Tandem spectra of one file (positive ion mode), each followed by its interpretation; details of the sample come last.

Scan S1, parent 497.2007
Abundant (over 40%): 497.1994 [C22H34NaO11+ (precursor)]
Less abundant (10 to 40%): 89.0602 [C4H9O2+]
Low abundance (up to 10%): 87.0446 [C4H7O2+]	133.0859	177.1120	103.0393 [C4H7O3+]	439.0998	104.9926	331.1726 [C14H28NaO7+ (C8H6O4 lost)]	131.0703 [C6H11O3+]	259.0371	379.0796	277.1408 [C14H22NaO4+]	217.1199 [C12H18NaO2+]	337.1617 [C16H26NaO6+ (C6H8O5 lost)]	319.0586	113.0600 [C6H9O2+]	453.1733 [C20H30NaO10+ (C2H4O lost)]
Call: Ion C22H34NaO11+, likely [M+Na]+ of C22H34O11; structure open. Likely class: Benzene and substituted derivatives. Another ion of the same compound would help confirm this. Retention time: 3.0 min.

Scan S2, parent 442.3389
Abundant (over 40%): 117.0913 [C6H13O2+]
Less abundant (10 to 40%): 175.1329 [C9H19O3+]	233.1745 [C12H25O4+]	425.3108 [C21H45O8+ (NH3 lost)]
Low abundance (up to 10%): 115.0756 [C6H11O2+]	118.0945	89.0602 [C4H9O2+]	251.1850 [C12H27O5+ (C9H21NO3 lost)]	176.1362	133.0860
Call: [M+NH4]+ of C21H44O8, probably PPG (7), CC(O)COC(C)COC(C)COC(C)COC(C)COC(C)COC(C)CO. Likely class: Organooxygen compounds. Retention time: 3.5 min.
Chance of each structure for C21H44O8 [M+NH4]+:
PPG (7), CC(O)COC(C)COC(C)COC(C)COC(C)COC(C)COC(C)CO 0.75
CC(O)COCC(C)OCC(C)OCC(C)OCC(C)OCC(C)OCC(C)O 0.04
other 0.21

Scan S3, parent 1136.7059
Abundant (over 40%): 89.0602 [C4H9O2+]	133.0860
Less abundant (10 to 40%): 87.0446 [C4H7O2+]	177.1121	81.0341 [C5H5O+]
Low abundance (up to 10%): 131.0704 [C6H11O3+]	79.0548 [C6H7+]	95.0496 [C6H7O+]	91.0547 [C7H7+]	131.0855 [C10H11+]	83.0497 [C5H7O+]	175.0964 [C8H15O4+]	93.0703 [C7H9+]	105.0702 [C8H9+]	117.0912 [C6H13O2+]	90.0635	113.0599 [C6H9O2+]	81.0705 [C6H9+]
Call: [M+NH4]+ of C50H102O26; best candidate, uncertain: OCCOCCOCCOCCOCCOCCOCCOCCOCCOCCOCCOCCOCCOCCOCCOCCOCCOCCOCCOCCOCCOCCOCCOCCOCCO. Retention time: 3.0 min.
Chance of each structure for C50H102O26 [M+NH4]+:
OCCOCCOCCOCCOCCOCCOCCOCCOCCOCCOCCOCCOCCOCCOCCOCCOCCOCCOCCOCCOCCOCCOCCOCCOCCO 0.63
other 0.37

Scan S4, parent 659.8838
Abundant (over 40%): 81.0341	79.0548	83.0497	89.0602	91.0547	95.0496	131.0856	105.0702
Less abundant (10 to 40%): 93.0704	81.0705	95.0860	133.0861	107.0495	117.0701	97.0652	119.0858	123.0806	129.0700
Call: Low-mass fragments fit 131.0856 C10H11+, 129.0700 C10H9+, 123.0806 C8H11O+, 119.0858 C9H11+, 117.0701 C9H9+, 107.0495 C7H7O+, 105.0702 C8H9+, 97.0652 C6H9O+, 95.0860 C7H11+, 95.0496 C6H7O+, 93.0704 C7H9+, 91.0547 C7H7+, 89.0602 C4H9O2+, 83.0497 C5H7O+, 81.0705 C6H9+, 81.0341 C5H5O+, 79.0548 C6H7+. No formula scored well. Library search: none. Retention time: 3.3 min.

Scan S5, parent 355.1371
Abundant (over 40%): 355.1357 [C15H24NaO8+ (precursor)]
Less abundant (10 to 40%): 235.0939 [C11H16NaO4+ (C4H8O4 lost)]	295.1153 [C13H20NaO6+ (C2H4O2 lost)]	251.1250 [C12H20NaO4+ (C3H4O4 lost)]
Low abundance (up to 10%): 81.0705 [C6H9+]	93.0703 [C7H9+]	137.1324 [C10H17+]	153.0910 [C9H13O2+]	107.0859 [C8H11+]	296.1185	236.0974	95.0860 [C7H11+]	135.0806 [C9H11O+]	295.1543	83.0109 [C2H4NaO2+]	87.0445 [C4H7O2+]	191.1044 [C10H16NaO2+ (C5H8O6 lost)]	252.1293
Call: Ion C15H24NaO8+, likely [M+Na]+ of C15H24O8; structure open. Retention time: 3.5 min.

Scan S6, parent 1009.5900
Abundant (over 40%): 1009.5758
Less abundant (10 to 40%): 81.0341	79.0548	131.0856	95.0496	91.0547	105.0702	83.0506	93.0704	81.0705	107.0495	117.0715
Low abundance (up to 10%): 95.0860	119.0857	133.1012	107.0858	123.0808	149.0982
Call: Low-mass fragments fit 131.0856 C10H11+, 123.0808 C8H11O+, 119.0857 C9H11+, 107.0858 C8H11+, 107.0495 C7H7O+, 105.0702 C8H9+, 95.0860 C7H11+, 95.0496 C6H7O+, 93.0704 C7H9+, 91.0547 C7H7+, 81.0705 C6H9+, 81.0341 C5H5O+, 79.0548 C6H7+. No formula scored well. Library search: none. Retention time: 2.9 min.

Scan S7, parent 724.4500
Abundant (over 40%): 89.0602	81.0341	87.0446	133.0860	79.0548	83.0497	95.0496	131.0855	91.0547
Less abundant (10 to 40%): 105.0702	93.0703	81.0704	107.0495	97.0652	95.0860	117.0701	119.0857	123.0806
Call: Low-mass fragments fit 131.0855 C10H11+, 119.0857 C9H11+, 117.0701 C9H9+, 107.0495 C7H7O+, 105.0702 C8H9+, 97.0652 C6H9O+, 95.0860 C7H11+, 95.0496 C6H7O+, 93.0703 C7H9+, 91.0547 C7H7+, 89.0602 C4H9O2+, 87.0446 C4H7O2+, 83.0497 C5H7O+, 81.0704 C6H9+, 81.0341 C5H5O+, 79.0548 C6H7+. Tentative formulas, best first: C35H66NO14+ 0.11. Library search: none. Retention time: 2.9 min.

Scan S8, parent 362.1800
Abundant (over 40%): 285.1331 [C14H21O6+ (C2H7NO2 lost)]	167.1066 [C10H15O2+ (C6H13NO6 lost)]	227.1277 [C12H19O4+ (C4H9NO4 lost)]	225.1121 [C12H17O4+ (C4H11NO4 lost)]	121.1014 [C9H13+]	183.1044 [C13H13N+•]	119.0858 [C9H11+]	165.0910 [C10H13O2+ (C6H15NO6 lost)]	149.0961 [C10H13O+]
Less abundant (10 to 40%): 243.1234 [C12H19O5+ (C4H9NO3 lost)]	201.1122 [C10H17O4+ (C6H11NO4 lost)]	107.0859 [C8H11+]	93.0704 [C7H9+]	137.0961 [C9H13O+]	161.1324 [C12H17+]	79.0556	286.1419 [C14H22O6+•]	185.1172 [C10H17O3+ (C6H11NO5 lost)]
Call: Tentative composition C16H28NO8+. Retention time: 3.5 min.

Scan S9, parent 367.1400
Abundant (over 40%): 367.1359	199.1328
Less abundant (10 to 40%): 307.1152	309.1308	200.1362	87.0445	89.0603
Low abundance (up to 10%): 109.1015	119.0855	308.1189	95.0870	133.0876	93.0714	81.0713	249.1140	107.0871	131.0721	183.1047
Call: Low-mass fragments fit 119.0855 C9H11+, 109.1015 C8H13+, 89.0603 C4H9O2+, 87.0445 C4H7O2+. No formula scored well. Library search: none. Retention time: 3.5 min.

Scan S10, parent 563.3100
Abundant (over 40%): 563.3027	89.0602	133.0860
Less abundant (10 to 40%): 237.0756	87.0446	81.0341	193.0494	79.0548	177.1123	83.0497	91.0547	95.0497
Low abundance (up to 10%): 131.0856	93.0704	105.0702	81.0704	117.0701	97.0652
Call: Low-mass fragments fit 131.0856 C10H11+, 117.0701 C9H9+, 105.0702 C8H9+, 97.0652 C6H9O+, 95.0497 C6H7O+, 93.0704 C7H9+, 91.0547 C7H7+, 89.0602 C4H9O2+, 87.0446 C4H7O2+, 83.0497 C5H7O+, 81.0704 C6H9+, 81.0341 C5H5O+, 79.0548 C6H7+. No formula scored well. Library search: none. Retention time: 3.4 min.

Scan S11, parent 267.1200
Abundant (over 40%): 267.1202 [C12H20NaO5+ (precursor)]
Less abundant (10 to 40%): 207.0992 [C10H16NaO3+ (C2H4O2 lost)]	98.9846	125.0978
Low abundance (up to 10%): 91.0548 [C7H7+ (C5H13NaO5 lost)]	131.0856 [C10H11+ (C2H9NaO5 lost)]	208.1029	81.0705 [C6H9+ (C6H11NaO5 lost)]	149.0984	185.1197	107.0871	136.0635	109.1028	79.0555	121.1029	93.0714	105.0716	95.0868
Call: Tentative composition C12H20NaO5+. Retention time: 3.4 min.

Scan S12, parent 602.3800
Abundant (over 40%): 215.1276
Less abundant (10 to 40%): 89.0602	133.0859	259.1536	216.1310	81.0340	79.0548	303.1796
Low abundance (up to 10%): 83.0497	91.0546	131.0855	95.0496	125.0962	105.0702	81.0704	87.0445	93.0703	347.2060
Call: Low-mass fragments fit 131.0855 C10H11+, 105.0702 C8H9+, 95.0496 C6H7O+, 93.0703 C7H9+, 91.0546 C7H7+, 89.0602 C4H9O2+, 87.0445 C4H7O2+, 83.0497 C5H7O+, 81.0704 C6H9+, 81.0340 C5H5O+, 79.0548 C6H7+. Tentative formulas, best first: C33H52N3O7+ 0.44. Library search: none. Retention time: 3.4 min.

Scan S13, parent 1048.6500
Abundant (over 40%): 89.0602 [C4H9O2+]	133.0860
Less abundant (10 to 40%): 87.0446 [C4H7O2+]	177.1121
Low abundance (up to 10%): 81.0341 [C5H5O+]	131.0704 [C6H11O3+]	79.0548 [C6H7+]	95.0496 [C6H7O+]	175.0965 [C8H15O4+]	134.0892
Call: [M+NH4]+ of C46H94O24; best candidate, uncertain: OCCOCCOCCOCCOCCOCCOCCOCCOCCOCCOCCOCCOCCOCCOCCOCCOCCOCCOCCOCCOCCOCCOCCO. A better scan would help confirm this. Retention time: 3.0 min.
Chance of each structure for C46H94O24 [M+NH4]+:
OCCOCCOCCOCCOCCOCCOCCOCCOCCOCCOCCOCCOCCOCCOCCOCCOCCOCCOCCOCCOCCOCCOCCO 0.58
other 0.42

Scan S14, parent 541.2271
Abundant (over 40%): 541.2256 [C24H38NaO12+ (precursor)]
Less abundant (10 to 40%): 89.0602 [C4H9O2+]
Low abundance (up to 10%): 133.0860	87.0446 [C4H7O2+]	375.1989 [C16H32NaO8+ (C8H6O4 lost)]	103.0393 [C4H7O3+]	177.1122	131.0705 [C6H11O3+]	497.1984 [C22H34NaO11+ (C2H4O lost)]	331.1721 [C14H28NaO7+]	113.0601 [C6H9O2+]	81.0349	79.0555	175.0987	102.0681	80.0558	83.0497 [C5H7O+]	95.0496 [C6H7O+]
Call: Ion C24H38NaO12+, likely [M+Na]+ of C24H38O12; structure open. Another ion of the same compound would help confirm this. Retention time: 3.1 min.

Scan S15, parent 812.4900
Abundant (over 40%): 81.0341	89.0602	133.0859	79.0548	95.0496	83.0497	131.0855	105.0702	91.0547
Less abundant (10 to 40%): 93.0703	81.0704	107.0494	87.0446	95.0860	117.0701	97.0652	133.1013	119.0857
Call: Low-mass fragments fit 131.0855 C10H11+, 119.0857 C9H11+, 117.0701 C9H9+, 107.0494 C7H7O+, 105.0702 C8H9+, 97.0652 C6H9O+, 95.0860 C7H11+, 95.0496 C6H7O+, 93.0703 C7H9+, 91.0547 C7H7+, 89.0602 C4H9O2+, 87.0446 C4H7O2+, 83.0497 C5H7O+, 81.0704 C6H9+, 81.0341 C5H5O+, 79.0548 C6H7+. No formula scored well. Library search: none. Retention time: 3.0 min.

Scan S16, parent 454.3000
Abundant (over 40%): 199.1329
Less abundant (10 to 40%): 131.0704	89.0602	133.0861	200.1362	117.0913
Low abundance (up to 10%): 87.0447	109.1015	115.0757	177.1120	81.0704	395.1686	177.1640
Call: Low-mass fragments fit 117.0913 C6H13O2+, 115.0757 C6H11O2+, 109.1015 C8H13+, 89.0602 C4H9O2+, 87.0447 C4H7O2+. Tentative formulas, best first: C21H44NO9+ 0.46. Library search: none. Retention time: 3.6 min.

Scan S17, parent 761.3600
Abundant (over 40%): 761.3560 [C34H58NaO17+ (precursor)]	81.0340 [C5H5O+]	79.0548 [C6H7+]	83.0497 [C5H7O+]	95.0496 [C6H7O+]	91.0547 [C7H7+]	131.0855 [C10H11+]
Less abundant (10 to 40%): 105.0702 [C8H9+]	93.0703 [C7H9+]	81.0704 [C6H9+]	117.0700 [C9H9+]	95.0859 [C7H11+]	107.0494 [C7H7O+]	97.0652 [C6H9O+]	123.0805 [C8H11O+]	119.0857 [C9H11+]	133.1012	149.0960 [C10H13O+]
Call: Tentative composition C34H58NaO17+. Another ion of the same compound would help confirm this. Retention time: 3.3 min.

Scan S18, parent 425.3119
Abundant (over 40%): 117.0913 [C6H13O2+]
Less abundant (10 to 40%): 175.1329 [C9H19O3+]
Low abundance (up to 10%): 115.0756 [C6H11O2+]	89.0603 [C4H9O2+]	118.0945	99.0808 [C6H11O+]	233.1747 [C12H25O4+ (C9H20O4 lost)]	133.0859	87.0446 [C4H7O2+]
Call: [M+H]+ of C21H44O8; best candidate, uncertain: PPG (7), CC(O)COC(C)COC(C)COC(C)COC(C)COC(C)COC(C)CO. Likely class: Organooxygen compounds. Retention time: 3.5 min.
Chance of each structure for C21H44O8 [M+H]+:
PPG (7), CC(O)COC(C)COC(C)COC(C)COC(C)COC(C)COC(C)CO 0.67
CC(O)COCC(C)OCC(C)OCC(C)OCC(C)OCC(C)OCC(C)O 0.07
OCCCOCCCOCCCOCCCOCCCOCCCOCCCO 0.06
other 0.20

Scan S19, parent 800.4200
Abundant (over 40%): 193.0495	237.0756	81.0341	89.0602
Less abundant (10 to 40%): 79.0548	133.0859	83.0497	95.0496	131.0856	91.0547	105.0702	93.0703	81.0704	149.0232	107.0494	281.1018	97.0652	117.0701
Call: Low-mass fragments fit 131.0856 C10H11+, 117.0701 C9H9+, 107.0494 C7H7O+, 105.0702 C8H9+, 97.0652 C6H9O+, 95.0496 C6H7O+, 93.0703 C7H9+, 91.0547 C7H7+, 89.0602 C4H9O2+, 83.0497 C5H7O+, 81.0704 C6H9+, 81.0341 C5H5O+, 79.0548 C6H7+. No formula scored well. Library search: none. Retention time: 3.3 min.

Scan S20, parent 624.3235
Abundant (over 40%): 193.0494 [C10H9O4+]	237.0755 [C12H13O5+]
Less abundant (10 to 40%): 89.0602 [C4H9O2+]	133.0859	149.0232 [C8H5O3+]	194.0527
Low abundance (up to 10%): 238.0788	281.1017 [C14H17O6+]	177.1120	325.1277 [C16H21O7+]
Call: Tentatively O=C(OCCOCCOCCOCCOCCO)c1ccc(C(=O)OCCOCCOCCOCCOCCO)cc1 or a related isomer (C28H46O14, [M+NH4]+). Likely class: Benzene and substituted derivatives. Retention time: 3.1 min.
Chance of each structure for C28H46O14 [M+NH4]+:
O=C(OCCOCCOCCOCCOCCO)c1ccc(C(=O)OCCOCCOCCOCCOCCO)cc1 0.33
O=C(OCCOCCOCCOCCOCCO)c1ccccc1C(=O)OCCOCCOCCOCCOCCO (in silico) 0.04
other 0.63

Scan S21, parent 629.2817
Abundant (over 40%): 629.2777 [C28H46NaO14+ (precursor)]
Less abundant (10 to 40%): 81.0341 [C5H5O+]	79.0548 [C6H7+]	83.0497 [C5H7O+]
Low abundance (up to 10%): 95.0496 [C6H7O+]	91.0547 [C7H7+]	105.0702 [C8H9+]	131.0856 [C10H11+]	81.0704 [C6H9+]	93.0703 [C7H9+]	89.0602 [C4H9O2+]	97.0652 [C6H9O+]	95.0860 [C7H11+]	107.0494 [C7H7O+]	117.0701 [C9H9+]	119.0857 [C9H11+]	87.0446 [C4H7O2+]	133.0860
Call: Tentative composition C28H46NaO14+. Another ion of the same compound would help confirm this. Retention time: 3.2 min.

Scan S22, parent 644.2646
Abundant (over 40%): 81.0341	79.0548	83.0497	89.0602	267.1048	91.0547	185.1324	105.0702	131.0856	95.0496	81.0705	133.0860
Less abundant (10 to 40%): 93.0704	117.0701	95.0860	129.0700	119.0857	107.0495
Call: Low-mass fragments fit 131.0856 C10H11+, 129.0700 C10H9+, 119.0857 C9H11+, 117.0701 C9H9+, 107.0495 C7H7O+, 105.0702 C8H9+, 95.0860 C7H11+, 95.0496 C6H7O+, 93.0704 C7H9+, 91.0547 C7H7+, 89.0602 C4H9O2+, 83.0497 C5H7O+, 81.0705 C6H9+, 81.0341 C5H5O+, 79.0548 C6H7+. No formula scored well. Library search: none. Retention time: 3.6 min.

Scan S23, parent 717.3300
Abundant (over 40%): 717.3300 [C32H54NaO16+ (precursor)]	81.0341 [C5H5O+]	79.0548 [C6H7+]	83.0497 [C5H7O+]	95.0496 [C6H7O+]
Less abundant (10 to 40%): 91.0547 [C7H7+]	131.0856 [C10H11+]	105.0702 [C8H9+]	81.0704 [C6H9+]	93.0703 [C7H9+]	107.0495 [C7H7O+]	95.0860 [C7H11+]	97.0652 [C6H9O+]	117.0701 [C9H9+]	119.0857 [C9H11+]	123.0806 [C8H11O+]	133.1011	107.0858 [C8H11+]
Call: Ion C32H54NaO16+, likely [M+Na]+ of C32H54O16; structure open. Likely class: Benzene and substituted derivatives. Another ion of the same compound would help confirm this. Retention time: 3.3 min.

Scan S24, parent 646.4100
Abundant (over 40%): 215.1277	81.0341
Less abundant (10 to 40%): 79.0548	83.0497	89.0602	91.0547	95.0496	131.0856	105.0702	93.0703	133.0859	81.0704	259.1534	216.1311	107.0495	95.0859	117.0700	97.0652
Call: Low-mass fragments fit 131.0856 C10H11+, 117.0700 C9H9+, 107.0495 C7H7O+, 105.0702 C8H9+, 97.0652 C6H9O+, 95.0859 C7H11+, 95.0496 C6H7O+, 93.0703 C7H9+, 91.0547 C7H7+, 89.0602 C4H9O2+, 83.0497 C5H7O+, 81.0704 C6H9+, 81.0341 C5H5O+, 79.0548 C6H7+. No formula scored well. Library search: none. Retention time: 3.5 min.

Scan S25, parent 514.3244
Abundant (over 40%): 215.1277 [C11H19O4+]
Less abundant (10 to 40%): 89.0602 [C4H9O2+]	216.1311	259.1538 [C13H23O5+]	133.0860
Low abundance (up to 10%): 303.1798	479.2850 [C23H43O10+ (H2O + NH3 lost)]	87.0446 [C4H7O2+]	125.0962 [C8H13O+]	97.1016 [C7H13+]	347.2060
Call: Ion C23H48NO11+, likely [M+NH4]+ of C23H44O11; structure open. Retention time: 3.4 min.

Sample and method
Species: Homo sapiens
Instrument: Q Exactive
Preparation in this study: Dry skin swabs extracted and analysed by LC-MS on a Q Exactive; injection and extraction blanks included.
Material: skin swab, left hip (dry swab)
Clinical group: pre rupture
Time: 4 days since placement
Title: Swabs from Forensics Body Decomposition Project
